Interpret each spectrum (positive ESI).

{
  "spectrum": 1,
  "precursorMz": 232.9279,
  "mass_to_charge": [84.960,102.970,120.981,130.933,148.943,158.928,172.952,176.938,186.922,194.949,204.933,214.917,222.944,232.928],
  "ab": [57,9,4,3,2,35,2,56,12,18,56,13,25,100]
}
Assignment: Likely inorganic or metal-containing ion. Retention 22 s.

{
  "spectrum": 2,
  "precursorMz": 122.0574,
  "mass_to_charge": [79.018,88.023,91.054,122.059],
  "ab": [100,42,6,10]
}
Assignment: Tentative composition C5H9NNaO+. Another ion of the same compound would help confirm this. Some main peaks are unassigned, so the spectrum may be mixed. Retention 32 s.

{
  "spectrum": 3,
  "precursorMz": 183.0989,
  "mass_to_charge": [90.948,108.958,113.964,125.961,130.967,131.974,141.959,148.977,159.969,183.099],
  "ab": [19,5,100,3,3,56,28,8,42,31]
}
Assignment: Likely inorganic or metal-containing ion. Retention 47 s.

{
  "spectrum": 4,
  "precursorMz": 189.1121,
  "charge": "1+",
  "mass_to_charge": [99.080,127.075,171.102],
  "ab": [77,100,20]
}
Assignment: Ion C9H17O4+, likely [M+H]+ of C9H16O4; structure open. Retention 110 s.
Assigned peaks: m/z 171.102 C9H15O3+ (loss of H2O); m/z 127.075 C7H11O2+ (loss of C2H6O2); m/z 99.080 C6H11O+ (loss of C3H6O3)
Possible structures for C9H16O4 [M+H]+ (probability): methoxymethyl 6-oxoheptanoate, COCOC(=O)CCCCC(C)=O 14%; something else 86%

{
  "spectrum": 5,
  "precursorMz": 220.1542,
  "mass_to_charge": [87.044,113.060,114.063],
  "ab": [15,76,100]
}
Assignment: Tentative composition C10H22NO4+. Retention 120 s.

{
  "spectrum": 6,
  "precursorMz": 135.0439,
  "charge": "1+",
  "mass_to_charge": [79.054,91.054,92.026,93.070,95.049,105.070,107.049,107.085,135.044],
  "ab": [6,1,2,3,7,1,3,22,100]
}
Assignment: The ion is C8H7O2+. Retention 183 s.

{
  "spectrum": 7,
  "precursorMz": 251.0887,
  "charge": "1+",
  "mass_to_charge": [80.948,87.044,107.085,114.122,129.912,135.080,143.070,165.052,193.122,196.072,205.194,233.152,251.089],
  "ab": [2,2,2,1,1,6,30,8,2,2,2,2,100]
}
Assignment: Tentative composition C11H16NaO5+. Retention 193 s.
Assigned peaks: m/z 251.089 C11H16NaO5+ precursor; m/z 165.052 C7H10NaO3+ (loss of C4H6O2); m/z 143.070 C7H11O3+; m/z 135.080 C9H11O+; m/z 107.085 C8H11+; m/z 87.044 C4H7O2+
Possible structures for C11H16O5 [M+Na]+ (probability): C=C(C)C(=O)OCC(O)COC(=O)C(=C)C 15%; 3-(2-methylprop-2-enoyloxy)propyl 3-oxobutanoate, C=C(C)C(=O)OCCCOC(=O)CC(C)=O 4%; C=C(C)C(=O)OCC(CO)OC(=O)C(=C)C 3%; something else 78%

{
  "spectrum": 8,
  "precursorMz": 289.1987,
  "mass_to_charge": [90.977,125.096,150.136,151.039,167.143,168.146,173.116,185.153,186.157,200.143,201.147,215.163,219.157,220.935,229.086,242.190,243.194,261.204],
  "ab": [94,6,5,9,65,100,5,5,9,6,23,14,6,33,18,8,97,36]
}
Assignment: Tentative composition C18H26NO2+. What was isolated is the M+1 isotope of that ion. Retention 281 s.

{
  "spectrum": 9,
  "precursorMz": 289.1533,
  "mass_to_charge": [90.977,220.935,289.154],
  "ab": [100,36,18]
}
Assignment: Tentative composition C12H27NaO4P+. Some main peaks are unassigned, so the spectrum may be mixed. Retention 300 s.

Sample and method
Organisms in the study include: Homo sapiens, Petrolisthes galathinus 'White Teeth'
MS platform: Q Exactive
Study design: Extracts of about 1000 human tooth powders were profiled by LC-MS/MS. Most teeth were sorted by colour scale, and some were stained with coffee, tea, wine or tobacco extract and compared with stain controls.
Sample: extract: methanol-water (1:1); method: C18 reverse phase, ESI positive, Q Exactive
Project: phase2 1000 teeth
Keywords: Teeth, Stains
Repository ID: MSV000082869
